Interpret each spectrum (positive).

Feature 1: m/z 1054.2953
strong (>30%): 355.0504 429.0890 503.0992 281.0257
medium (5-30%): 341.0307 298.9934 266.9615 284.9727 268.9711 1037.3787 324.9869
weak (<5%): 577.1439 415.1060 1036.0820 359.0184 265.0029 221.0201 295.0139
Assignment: Likely siloxane background ion. A better scan would help confirm this. (p = 0.93). RT 68.5 min.

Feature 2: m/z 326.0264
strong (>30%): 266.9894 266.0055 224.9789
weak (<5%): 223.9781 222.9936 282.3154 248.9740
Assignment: Neutral losses: C2H4O2 to 266.0055. Candidate ion formulas, none certain: C14H7F3NO5+ (score 0.30, explains 85%). RT 68.7 min.

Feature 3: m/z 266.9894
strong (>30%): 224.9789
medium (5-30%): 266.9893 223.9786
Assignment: Likely inorganic or metal-containing ion. (p = 0.80). RT 69.0 min.

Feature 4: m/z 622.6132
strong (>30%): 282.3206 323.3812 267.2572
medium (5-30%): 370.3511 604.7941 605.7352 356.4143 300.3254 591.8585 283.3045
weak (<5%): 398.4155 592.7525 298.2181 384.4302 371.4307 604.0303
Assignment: Best ion formula, uncertain: C40H80NO3+. A better scan would help confirm this. RT 69.3 min.

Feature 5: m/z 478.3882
strong (>30%): 102.1274 [C6H16N+]
medium (5-30%): 152.8936 319.6667
Assignment: Best ion formula, uncertain: C29H52NO4+. Likely class: Steroids and steroid derivatives. (p = 0.89). RT 69.4 min.

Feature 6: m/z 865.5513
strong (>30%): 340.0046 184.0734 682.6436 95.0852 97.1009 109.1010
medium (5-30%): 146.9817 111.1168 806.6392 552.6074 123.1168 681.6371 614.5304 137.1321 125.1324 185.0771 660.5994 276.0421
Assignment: Low-mass fragments fit 137.1321 C10H17+, 125.1324 C9H17+, 123.1168 C9H15+, 111.1168 C8H15+, 109.1010 C8H13+, 97.1009 C7H13+, 95.0852 C7H11+. RT 69.9 min.

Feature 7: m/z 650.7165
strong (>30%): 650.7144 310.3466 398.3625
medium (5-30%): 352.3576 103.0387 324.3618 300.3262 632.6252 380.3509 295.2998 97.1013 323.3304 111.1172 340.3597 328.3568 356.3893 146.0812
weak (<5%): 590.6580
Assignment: Likely inorganic or metal-containing ion. A better scan would help confirm this. (p = 0.67). RT 70.4 min.

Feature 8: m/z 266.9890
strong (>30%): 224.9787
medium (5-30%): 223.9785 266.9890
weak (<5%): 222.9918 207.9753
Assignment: Likely inorganic or metal-containing ion. (p = 0.80). RT 70.5 min.

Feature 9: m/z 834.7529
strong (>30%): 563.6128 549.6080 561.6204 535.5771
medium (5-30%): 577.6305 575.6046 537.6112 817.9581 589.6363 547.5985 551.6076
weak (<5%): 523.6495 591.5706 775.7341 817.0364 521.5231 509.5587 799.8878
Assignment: Best ion formula, uncertain: C52H100NO6+. RT 70.5 min.

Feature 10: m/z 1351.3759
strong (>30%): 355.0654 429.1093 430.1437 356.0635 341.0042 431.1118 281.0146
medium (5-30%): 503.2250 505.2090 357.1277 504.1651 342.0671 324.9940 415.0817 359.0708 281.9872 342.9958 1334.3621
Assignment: Likely siloxane background ion. A better scan would help confirm this. (p = 0.93). RT 70.6 min.

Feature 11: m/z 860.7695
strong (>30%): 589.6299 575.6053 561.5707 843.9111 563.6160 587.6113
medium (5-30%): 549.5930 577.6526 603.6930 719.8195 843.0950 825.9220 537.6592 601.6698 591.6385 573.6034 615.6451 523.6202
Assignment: Best ion formula, uncertain: C54H102NO6+. RT 70.7 min.

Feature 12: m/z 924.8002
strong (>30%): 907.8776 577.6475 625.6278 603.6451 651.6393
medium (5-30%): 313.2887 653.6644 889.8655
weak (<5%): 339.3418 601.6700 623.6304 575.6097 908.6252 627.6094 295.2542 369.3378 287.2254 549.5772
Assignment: Best ion formula, uncertain: C59H106NO6+. RT 70.8 min.

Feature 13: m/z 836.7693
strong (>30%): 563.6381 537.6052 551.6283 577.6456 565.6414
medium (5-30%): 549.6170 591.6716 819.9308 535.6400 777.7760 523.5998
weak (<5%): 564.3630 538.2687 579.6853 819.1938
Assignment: Composition C52H102NO6+; not identified further. A better scan would help confirm this. RT 71.1 min.

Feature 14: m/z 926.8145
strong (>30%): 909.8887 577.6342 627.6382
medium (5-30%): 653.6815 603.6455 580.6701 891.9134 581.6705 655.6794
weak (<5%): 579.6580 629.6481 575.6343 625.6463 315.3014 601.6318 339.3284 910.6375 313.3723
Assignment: Best ion formula, uncertain: C59H108NO6+. RT 71.3 min.

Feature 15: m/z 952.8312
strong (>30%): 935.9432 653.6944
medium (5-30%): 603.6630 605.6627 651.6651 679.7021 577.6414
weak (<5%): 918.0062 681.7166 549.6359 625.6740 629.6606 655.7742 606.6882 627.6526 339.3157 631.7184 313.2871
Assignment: Best ion formula, uncertain: C61H110NO6+. RT 71.4 min.

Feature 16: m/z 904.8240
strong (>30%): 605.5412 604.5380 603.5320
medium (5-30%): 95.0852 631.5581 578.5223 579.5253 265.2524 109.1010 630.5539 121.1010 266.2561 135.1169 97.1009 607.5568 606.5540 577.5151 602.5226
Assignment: Best ion formula, uncertain: C57H108NO6+. What was isolated is the M+2 isotope of that ion. RT 71.7 min.

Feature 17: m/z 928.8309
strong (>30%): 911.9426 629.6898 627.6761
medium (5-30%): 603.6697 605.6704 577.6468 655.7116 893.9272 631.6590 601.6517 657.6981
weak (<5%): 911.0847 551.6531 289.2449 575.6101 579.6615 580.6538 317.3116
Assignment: Best ion formula, uncertain: C59H110NO6+. A better scan would help confirm this. RT 71.8 min.

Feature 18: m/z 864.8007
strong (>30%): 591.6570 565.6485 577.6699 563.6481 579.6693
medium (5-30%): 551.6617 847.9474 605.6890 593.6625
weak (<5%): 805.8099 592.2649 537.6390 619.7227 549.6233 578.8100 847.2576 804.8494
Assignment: Best ion formula, uncertain: C54H106NO6+. A better scan would help confirm this. RT 71.9 min.

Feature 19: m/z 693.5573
strong (>30%): 325.2136 [C20H30NaO2+] 693.5569 [C47H74NaO2+ precursor]
medium (5-30%): 326.2167 369.3505 [C27H45+] 161.1323 [C12H17+]
weak (<5%): 95.0852 370.3551 147.1169 135.1169 175.1487 109.1008 189.1637 149.1321 123.1161 243.2112 215.1801 121.1006 356.3902
Assignment: Probably CE 20:5, C47H74O2, as [M+Na]+. (p = 0.77). RT 71.9 min.

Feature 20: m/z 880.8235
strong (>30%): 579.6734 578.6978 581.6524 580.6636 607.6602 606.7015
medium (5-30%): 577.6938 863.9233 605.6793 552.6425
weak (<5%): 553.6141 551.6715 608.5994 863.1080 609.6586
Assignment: Best ion formula, uncertain: C55H108NO6+. What was isolated is the M+2 isotope of that ion. RT 72.2 min.

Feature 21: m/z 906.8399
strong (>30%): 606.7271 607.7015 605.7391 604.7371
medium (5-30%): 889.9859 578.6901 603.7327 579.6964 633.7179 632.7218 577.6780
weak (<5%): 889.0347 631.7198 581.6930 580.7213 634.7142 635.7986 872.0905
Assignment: Composition C57H110NO6+; not identified further. What was isolated is the M+2 isotope of that ion. RT 72.2 min.

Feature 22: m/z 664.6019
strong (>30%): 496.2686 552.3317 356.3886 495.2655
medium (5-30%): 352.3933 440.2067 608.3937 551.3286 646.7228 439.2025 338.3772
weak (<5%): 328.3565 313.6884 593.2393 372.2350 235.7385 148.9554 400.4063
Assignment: Best ion formula, uncertain: C45H78NO2+. A better scan would help confirm this. RT 72.2 min.

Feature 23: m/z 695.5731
strong (>30%): 327.2293 [C20H32NaO2+] 695.5728 [C47H76NaO2+ precursor]
medium (5-30%): 328.2327 369.3517 [C27H45+]
weak (<5%): 161.1324 147.1169 370.3549 149.1326 135.1169 175.1483 109.1011 95.0853 243.2108
Assignment: Probably CE 20:4, C47H76O2, as [M+Na]+. (p = 0.79). RT 72.3 min.

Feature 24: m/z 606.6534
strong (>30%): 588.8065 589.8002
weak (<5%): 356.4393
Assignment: Likely inorganic or metal-containing ion. A better scan would help confirm this. (p = 0.78). RT 72.4 min.

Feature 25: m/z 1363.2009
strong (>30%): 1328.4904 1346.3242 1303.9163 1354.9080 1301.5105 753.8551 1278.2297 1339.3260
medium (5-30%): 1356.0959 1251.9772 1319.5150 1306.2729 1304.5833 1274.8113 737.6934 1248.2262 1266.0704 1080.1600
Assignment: Best ion formula, uncertain: C94H156NO4+. Another ion of the same compound would help confirm this. Some main peaks are unassigned, so the spectrum may be mixed. RT 72.5 min.

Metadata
Sample origin: Homo sapiens
Instrument: LTQ Orbitrap Velos
Method: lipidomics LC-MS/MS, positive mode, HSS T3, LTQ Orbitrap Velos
Material: primary lung fibroblasts
Treatment: icMERS-CoV infection
Time: 36 h
Title: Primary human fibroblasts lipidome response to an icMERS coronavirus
